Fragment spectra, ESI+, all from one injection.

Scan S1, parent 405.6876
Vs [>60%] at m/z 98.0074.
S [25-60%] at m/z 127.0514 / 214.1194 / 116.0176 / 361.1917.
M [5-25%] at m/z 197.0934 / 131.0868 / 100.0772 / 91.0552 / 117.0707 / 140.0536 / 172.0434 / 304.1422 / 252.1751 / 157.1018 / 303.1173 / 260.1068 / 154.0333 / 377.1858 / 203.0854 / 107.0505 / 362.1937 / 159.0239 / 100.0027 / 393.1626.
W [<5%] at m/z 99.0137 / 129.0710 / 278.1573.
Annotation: Low-mass fragments fit 131.0868 C10H11+, 100.0027 C3H2NO3+, 91.0552 C7H7+. It comes off at 271 s.

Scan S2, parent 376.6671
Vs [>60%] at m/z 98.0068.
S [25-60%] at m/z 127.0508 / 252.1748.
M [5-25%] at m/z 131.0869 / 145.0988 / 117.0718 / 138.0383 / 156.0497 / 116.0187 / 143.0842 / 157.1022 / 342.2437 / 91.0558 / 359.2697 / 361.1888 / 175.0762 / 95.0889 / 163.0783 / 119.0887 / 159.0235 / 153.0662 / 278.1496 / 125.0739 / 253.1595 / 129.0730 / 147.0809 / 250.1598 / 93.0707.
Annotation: Low-mass fragments fit 131.0869 C10H11+, 93.0707 C7H9+, 91.0558 C7H7+. It comes off at 271 s.

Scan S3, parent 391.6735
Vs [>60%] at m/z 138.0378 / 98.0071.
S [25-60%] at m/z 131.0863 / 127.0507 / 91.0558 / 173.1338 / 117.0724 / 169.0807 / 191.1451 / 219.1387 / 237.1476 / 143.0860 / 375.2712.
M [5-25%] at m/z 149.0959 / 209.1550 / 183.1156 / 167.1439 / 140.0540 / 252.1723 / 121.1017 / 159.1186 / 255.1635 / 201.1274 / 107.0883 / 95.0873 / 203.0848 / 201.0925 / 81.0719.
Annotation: Low-mass fragments fit 159.1186 C12H15+, 95.0873 C7H11+, 91.0558 C7H7+, 81.0719 C6H9+. Possible markers: 91.0558 (benzyl or tropylium). It comes off at 268 s.

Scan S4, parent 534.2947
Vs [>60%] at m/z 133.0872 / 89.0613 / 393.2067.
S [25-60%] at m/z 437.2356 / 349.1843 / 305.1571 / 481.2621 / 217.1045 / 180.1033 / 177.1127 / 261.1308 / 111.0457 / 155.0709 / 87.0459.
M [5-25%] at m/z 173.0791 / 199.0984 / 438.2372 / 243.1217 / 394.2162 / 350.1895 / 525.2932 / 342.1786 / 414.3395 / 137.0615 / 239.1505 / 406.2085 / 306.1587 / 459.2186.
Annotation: Low-mass fragments fit 89.0613 C4H9O2+, 87.0459 C4H7O2+. Possible markers: 89.0613 (polyethylene glycol unit). It comes off at 226 s.

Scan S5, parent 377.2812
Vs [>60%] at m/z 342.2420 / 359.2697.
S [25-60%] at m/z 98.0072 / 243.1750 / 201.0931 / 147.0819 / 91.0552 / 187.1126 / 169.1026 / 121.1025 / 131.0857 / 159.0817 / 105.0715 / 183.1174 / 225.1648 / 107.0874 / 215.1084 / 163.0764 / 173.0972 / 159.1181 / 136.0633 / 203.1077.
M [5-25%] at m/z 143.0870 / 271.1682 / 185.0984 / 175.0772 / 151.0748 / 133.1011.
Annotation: Neutral losses: H2O to 359.2697. Fragments: 359.2697 C22H35N2O2+, 342.2420 C22H32NO2+, 243.1750 C17H23O+, 201.0931 C13H13O2+. Best ion formula, uncertain: C22H37N2O3+. (p = 0.75). It comes off at 272 s.

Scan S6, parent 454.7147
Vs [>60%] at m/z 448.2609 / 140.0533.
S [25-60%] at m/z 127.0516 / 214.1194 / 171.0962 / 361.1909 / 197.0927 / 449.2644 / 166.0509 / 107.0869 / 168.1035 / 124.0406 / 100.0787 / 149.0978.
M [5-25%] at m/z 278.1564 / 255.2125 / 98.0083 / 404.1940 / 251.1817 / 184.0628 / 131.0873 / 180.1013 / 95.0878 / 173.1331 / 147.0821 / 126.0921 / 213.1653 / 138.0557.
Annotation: Low-mass fragments fit 131.0873 C10H11+, 107.0869 C8H11+, 95.0878 C7H11+. It comes off at 290 s.

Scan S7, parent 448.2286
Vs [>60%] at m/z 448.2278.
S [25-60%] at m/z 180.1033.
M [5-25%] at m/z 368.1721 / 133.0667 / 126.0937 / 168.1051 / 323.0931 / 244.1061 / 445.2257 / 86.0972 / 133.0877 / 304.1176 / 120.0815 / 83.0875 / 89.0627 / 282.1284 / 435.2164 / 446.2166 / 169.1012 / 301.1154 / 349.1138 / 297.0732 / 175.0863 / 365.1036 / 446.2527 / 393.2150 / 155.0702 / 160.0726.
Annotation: Low-mass fragments fit 126.0937 C7H12NO+, 86.0972 C5H12N+, 83.0875 C6H11+. Possible markers: 86.0972 (leucine or isoleucine immonium). It comes off at 226 s.

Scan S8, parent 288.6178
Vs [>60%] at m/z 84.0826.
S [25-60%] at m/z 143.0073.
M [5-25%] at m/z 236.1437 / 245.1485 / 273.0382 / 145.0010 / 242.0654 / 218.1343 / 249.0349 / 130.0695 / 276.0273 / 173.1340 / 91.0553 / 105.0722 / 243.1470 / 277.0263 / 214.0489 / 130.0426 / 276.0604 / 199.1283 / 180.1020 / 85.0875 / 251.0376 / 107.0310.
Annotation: Low-mass fragments fit 84.0826 C5H10N+. Possible markers: 84.0826 (lysine or pipecolate immonium). It comes off at 301 s.

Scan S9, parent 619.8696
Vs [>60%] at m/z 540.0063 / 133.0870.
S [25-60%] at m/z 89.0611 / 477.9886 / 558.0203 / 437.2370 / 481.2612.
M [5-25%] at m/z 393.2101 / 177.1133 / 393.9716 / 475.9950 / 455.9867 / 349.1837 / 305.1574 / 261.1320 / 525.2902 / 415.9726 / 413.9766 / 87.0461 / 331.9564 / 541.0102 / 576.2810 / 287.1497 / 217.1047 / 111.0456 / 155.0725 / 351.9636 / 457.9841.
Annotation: Low-mass fragments fit 89.0611 C4H9O2+, 87.0461 C4H7O2+. Possible markers: 89.0611 (polyethylene glycol unit). It comes off at 235 s.

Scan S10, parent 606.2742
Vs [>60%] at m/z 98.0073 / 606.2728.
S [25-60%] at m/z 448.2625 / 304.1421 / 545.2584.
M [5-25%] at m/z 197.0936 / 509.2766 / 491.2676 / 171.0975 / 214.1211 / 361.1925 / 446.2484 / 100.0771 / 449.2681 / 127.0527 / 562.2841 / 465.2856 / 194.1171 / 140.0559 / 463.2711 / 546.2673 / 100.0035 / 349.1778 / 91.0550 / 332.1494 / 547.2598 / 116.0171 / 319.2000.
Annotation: Neutral losses: CO2 to 562.2841. Low-mass fragments fit 100.0035 C3H2NO3+, 91.0550 C7H7+. It comes off at 317 s.

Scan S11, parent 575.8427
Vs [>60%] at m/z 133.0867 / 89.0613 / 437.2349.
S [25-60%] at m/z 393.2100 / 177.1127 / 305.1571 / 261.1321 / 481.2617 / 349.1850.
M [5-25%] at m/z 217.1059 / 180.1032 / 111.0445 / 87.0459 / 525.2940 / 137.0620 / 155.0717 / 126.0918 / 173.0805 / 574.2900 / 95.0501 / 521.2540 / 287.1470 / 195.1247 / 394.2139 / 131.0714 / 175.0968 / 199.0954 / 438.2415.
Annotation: Low-mass fragments fit 89.0613 C4H9O2+, 87.0459 C4H7O2+. Possible markers: 89.0613 (polyethylene glycol unit). It comes off at 231 s.

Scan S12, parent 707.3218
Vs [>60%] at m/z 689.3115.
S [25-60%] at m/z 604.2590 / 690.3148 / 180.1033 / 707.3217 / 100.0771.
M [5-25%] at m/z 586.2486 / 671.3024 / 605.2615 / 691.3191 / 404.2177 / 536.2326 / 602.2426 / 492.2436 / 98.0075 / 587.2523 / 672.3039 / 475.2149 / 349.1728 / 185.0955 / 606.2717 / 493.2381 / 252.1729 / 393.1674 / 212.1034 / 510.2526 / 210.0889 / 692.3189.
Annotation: Neutral losses: H2O to 689.3115, 2 H2O to 671.3024. Formula candidates: C39H48FN2O7S+ (score 0.70, explains 100%); C38H47N2O11+ (score 0.25, explains 92%). The first would be C39H47FN2O7S as [M+H]+. Under C39H48FN2O7S+: main product ions: 689.3115 C39H46FN2O6S+, 671.3024 C39H44FN2O5S+, 536.2326 C31H35FNO4S+, 100.0771 C5H10NO+. It comes off at 269 s.

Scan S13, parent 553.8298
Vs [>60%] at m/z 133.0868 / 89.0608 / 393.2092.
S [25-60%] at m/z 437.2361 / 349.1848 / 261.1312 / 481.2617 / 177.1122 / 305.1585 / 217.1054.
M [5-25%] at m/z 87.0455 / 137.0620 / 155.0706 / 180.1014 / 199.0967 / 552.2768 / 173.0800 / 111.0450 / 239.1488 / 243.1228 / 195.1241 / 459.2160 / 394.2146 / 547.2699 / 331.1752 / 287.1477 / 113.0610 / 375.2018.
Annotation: Low-mass fragments fit 89.0608 C4H9O2+, 87.0455 C4H7O2+. Possible markers: 89.0608 (polyethylene glycol unit). It comes off at 228 s.

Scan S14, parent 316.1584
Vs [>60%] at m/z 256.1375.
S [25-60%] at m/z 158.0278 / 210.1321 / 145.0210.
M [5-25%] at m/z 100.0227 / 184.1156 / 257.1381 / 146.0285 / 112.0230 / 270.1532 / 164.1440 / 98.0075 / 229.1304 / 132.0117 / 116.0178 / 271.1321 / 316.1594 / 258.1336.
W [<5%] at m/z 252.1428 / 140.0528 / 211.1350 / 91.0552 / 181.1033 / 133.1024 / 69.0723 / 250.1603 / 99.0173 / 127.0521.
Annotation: Neutral losses: CH2O2 to 270.1532, C2H4O2 to 256.1375, C5H8O4 to 184.1156. Assigned ions: 256.1375 C13H22NO2S+, 158.0278 C6H8NO2S+. Best ion formula, uncertain: C15H26NO4S+. (p = 0.76). It comes off at 270 s.

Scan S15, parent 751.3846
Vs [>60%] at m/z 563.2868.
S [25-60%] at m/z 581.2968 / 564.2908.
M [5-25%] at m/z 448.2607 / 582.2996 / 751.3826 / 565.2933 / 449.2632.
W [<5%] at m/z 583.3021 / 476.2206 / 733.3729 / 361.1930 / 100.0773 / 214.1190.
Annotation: Formula candidates: C41H55N2O11+ (score 0.08, explains 95%). It comes off at 298 s.

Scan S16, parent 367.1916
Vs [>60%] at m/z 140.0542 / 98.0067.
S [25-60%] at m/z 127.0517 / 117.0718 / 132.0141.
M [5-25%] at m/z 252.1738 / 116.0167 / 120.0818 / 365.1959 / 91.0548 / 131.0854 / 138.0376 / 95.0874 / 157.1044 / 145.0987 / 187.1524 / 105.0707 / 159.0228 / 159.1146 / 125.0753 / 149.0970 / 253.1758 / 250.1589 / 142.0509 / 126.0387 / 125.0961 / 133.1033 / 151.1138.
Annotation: Low-mass fragments fit 120.0818 C8H10N+, 95.0874 C7H11+. It comes off at 298 s.

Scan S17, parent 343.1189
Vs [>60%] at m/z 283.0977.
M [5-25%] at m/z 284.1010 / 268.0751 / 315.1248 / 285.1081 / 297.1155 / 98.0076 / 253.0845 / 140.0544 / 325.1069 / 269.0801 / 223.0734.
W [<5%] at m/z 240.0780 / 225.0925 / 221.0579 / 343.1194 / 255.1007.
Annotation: Neutral losses: C2H4O2 to 283.0977. Fragment formulas: 315.1248 C18H19O5+, 283.0977 C17H15O4+. Likely formula C19H18O6 ([M+H]+, ion C19H19O6+). (p = 0.72). It comes off at 297 s.

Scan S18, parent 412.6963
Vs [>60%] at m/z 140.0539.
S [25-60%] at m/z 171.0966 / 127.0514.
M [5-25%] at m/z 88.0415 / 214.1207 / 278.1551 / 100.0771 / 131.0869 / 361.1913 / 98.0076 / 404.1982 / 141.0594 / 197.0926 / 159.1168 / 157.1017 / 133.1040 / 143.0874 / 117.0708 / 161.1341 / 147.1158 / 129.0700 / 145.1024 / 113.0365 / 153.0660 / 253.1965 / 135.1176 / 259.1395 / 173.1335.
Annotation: Low-mass fragments fit 161.1341 C12H17+, 145.1024 C11H13+, 131.0869 C10H11+, 88.0415 C3H6NO2+. It comes off at 311 s.

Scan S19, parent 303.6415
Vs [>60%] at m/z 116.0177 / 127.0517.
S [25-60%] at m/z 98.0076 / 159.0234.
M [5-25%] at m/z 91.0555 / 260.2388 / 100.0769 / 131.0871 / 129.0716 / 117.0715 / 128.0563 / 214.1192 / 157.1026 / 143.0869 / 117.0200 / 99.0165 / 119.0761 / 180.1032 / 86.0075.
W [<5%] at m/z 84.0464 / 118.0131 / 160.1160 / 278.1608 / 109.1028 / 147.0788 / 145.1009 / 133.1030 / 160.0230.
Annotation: Low-mass fragments fit 91.0555 C7H7+. Possible markers: 91.0555 (benzyl or tropylium). It comes off at 315 s.

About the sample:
Source: Homo sapiens
Mass spectrometer: maXis
Preparation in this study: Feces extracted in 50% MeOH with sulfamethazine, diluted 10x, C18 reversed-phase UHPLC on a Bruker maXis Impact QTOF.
Material: feces
Extract: 50% methanol
Method: C18 RP-UHPLC, Bruker maXis Impact
Treatment: with buffer
Clinical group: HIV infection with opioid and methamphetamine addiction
Title: SEED - HNRC MIBI HIV fecal samples 04042019
Repository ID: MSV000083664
